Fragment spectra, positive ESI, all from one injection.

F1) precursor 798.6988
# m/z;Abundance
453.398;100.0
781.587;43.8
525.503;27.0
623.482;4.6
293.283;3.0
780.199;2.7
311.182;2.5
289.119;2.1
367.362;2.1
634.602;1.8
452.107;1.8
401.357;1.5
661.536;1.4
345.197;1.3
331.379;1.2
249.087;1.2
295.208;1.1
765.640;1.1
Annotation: Tentative composition C51H92NO5+. Retention time: 1607 s.
Peak assignments: 525.503 = C37H65O+; 453.398 = C31H51NO+•

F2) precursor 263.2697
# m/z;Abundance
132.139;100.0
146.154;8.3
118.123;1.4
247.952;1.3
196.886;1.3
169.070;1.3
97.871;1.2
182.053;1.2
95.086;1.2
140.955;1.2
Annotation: Tentative composition C14H35N2O2+. This scan alone may not settle the call. Retention time: 1627 s.
Peak assignments: 146.154 = C8H20NO+ loss of C6H15NO; 132.139 = C7H18NO+ loss of C7H17NO

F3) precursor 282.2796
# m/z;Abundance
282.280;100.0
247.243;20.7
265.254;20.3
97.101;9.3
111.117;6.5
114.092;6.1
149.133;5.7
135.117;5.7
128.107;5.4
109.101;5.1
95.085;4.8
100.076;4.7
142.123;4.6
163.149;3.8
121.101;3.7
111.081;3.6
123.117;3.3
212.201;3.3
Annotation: Tentatively the lipid FA 18:1 amide (C18H35NO, [M+H]+). Retention time: 1641 s.
Peak assignments: 282.280 = C18H36NO+ (precursor); 265.254 = C18H33O+ loss of NH3; 247.243 = C18H31+ loss of H2O + NH3; 212.201 = C13H26NO+ loss of C5H10; 149.133 = C11H17+ loss of C7H19NO; 142.123 = C8H16NO+ loss of C10H20; 135.117 = C10H15+ loss of C8H21NO; 128.107 = C7H14NO+ loss of C11H22; 123.117 = C9H15+ loss of C9H21NO; 121.101 = C9H13+ loss of C9H23NO; 114.092 = C6H12NO+ loss of C12H24; 111.117 = C8H15+ loss of C10H21NO; 111.081 = C7H11O+ loss of C11H25N; 109.101 = C8H13+ loss of C10H23NO; 100.076 = C5H10NO+ loss of C13H26; 97.101 = C7H13+ loss of C11H23NO; 95.085 = C7H11+ loss of C11H25NO

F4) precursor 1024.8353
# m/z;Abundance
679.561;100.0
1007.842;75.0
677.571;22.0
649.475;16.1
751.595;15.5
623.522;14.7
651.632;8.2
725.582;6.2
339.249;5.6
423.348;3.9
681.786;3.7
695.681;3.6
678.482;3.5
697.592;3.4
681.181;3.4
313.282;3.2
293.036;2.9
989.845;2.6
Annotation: Tentative composition C67H110NO6+. Retention time: 1651 s.

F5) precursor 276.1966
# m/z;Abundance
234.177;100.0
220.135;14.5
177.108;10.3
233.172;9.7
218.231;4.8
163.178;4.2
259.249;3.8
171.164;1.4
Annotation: Ion formula C17H26NO2+; adduct and structure open. This scan alone may not settle the call. Much of the strong signal is not assigned to this ion. Retention time: 1725 s.

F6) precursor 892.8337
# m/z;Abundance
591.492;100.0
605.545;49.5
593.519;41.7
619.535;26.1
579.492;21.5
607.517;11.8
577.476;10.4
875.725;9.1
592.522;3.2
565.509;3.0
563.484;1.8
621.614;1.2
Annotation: Ion formula C56H110NO6+; adduct and structure open. Much of the strong signal is not assigned to this ion. Retention time: 1757 s.

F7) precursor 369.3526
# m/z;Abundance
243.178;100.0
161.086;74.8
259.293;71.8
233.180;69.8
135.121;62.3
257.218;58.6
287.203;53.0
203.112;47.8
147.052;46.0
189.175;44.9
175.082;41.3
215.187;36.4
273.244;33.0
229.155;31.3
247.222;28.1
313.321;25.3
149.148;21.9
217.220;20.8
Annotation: Ion formula C27H45+; adduct and structure open. This scan alone may not settle the call. Much of the strong signal is not assigned to this ion. Retention time: 1824 s.

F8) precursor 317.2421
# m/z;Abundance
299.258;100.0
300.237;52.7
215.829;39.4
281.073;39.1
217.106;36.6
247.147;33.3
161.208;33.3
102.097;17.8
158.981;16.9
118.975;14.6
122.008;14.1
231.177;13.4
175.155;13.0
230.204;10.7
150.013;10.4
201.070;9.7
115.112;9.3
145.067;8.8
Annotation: Fragments with one fitting formula: 115.112 C7H15O+. Retention time: 1939 s.

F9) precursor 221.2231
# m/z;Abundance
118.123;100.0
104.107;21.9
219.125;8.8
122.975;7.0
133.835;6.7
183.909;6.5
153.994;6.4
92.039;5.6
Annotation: Fragments with one fitting formula: 118.123 C6H16NO+, 104.107 C5H14NO+. Often a marker: 104.107 (choline); isomers are possible. Retention time: 1968 s.

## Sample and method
Organism or sample type: Homo sapiens
MS platform: LTQ Orbitrap Velos
Material: cells
Strain: HEK293T-ACE2
Treatment: SARS-CoV-2 infection (USA-WA1/2020)
Project: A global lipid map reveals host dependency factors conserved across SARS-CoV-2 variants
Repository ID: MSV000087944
